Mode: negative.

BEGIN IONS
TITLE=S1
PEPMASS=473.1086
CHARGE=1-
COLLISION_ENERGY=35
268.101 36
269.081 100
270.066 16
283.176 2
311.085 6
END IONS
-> Ion formula C23H21O11-; adduct and structure open. This scan alone may not settle the call. tR 50.1 min.

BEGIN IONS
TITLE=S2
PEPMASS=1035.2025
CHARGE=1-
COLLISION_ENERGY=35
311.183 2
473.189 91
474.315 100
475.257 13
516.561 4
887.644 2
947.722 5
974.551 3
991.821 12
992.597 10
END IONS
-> Ion formula probably C48H43O26-. This scan alone may not settle the call. tR 50.1 min.

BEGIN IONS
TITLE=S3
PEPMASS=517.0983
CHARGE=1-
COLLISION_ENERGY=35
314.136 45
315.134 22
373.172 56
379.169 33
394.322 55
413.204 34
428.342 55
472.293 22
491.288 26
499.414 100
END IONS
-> Ion formula probably C24H21O13-. Another ion of the same compound would help confirm this. Some main peaks are unassigned, so the spectrum may be mixed. tR 50.3 min.

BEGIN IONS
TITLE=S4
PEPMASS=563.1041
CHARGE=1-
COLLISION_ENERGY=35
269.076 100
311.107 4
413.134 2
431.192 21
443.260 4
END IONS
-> Tentative formulas, best first: C33H18F3N2O2S- (63% of fragment height). tR 50.1 min.

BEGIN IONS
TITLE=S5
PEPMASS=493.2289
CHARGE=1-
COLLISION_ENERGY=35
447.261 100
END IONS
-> Ion formula C22H37O12-; adduct and structure open. This scan alone may not settle the call. Some main peaks are unassigned, so the spectrum may be mixed. tR 50.2 min.

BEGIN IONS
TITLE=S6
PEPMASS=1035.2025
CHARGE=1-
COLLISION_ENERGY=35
473.230 100 C37H29-
474.233 94
475.197 18 C25H31O9-
517.085 3
563.472 3
875.182 3
947.309 3
991.626 9
992.821 10
1018.688 3
END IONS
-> Ion formula probably C48H43O26-. This scan alone may not settle the call. Confidence 0.81. tR 50.1 min.

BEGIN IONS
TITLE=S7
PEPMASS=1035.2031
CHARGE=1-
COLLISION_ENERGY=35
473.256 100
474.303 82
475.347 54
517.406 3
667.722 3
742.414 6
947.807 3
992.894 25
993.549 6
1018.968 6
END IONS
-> Ion formula probably C48H43O26-. This scan alone may not settle the call. tR 50.0 min.

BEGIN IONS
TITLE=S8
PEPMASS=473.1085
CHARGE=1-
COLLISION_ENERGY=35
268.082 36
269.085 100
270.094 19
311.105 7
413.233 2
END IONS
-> Ion formula C23H21O11-; adduct and structure open. This scan alone may not settle the call. Some main peaks are unassigned, so the spectrum may be mixed. tR 50.1 min.

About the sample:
Listed for the study as a whole: Petroselinum crispum, blank sample
Instrument: LTQ-FT (Thermo Fisher Scientific)
Sample metadata: cultivar: Paramount; organism: Petroselinum crispum; treatment: cultivation shelf grown, 15N labeled
Title: LC-MS analysis of parsley
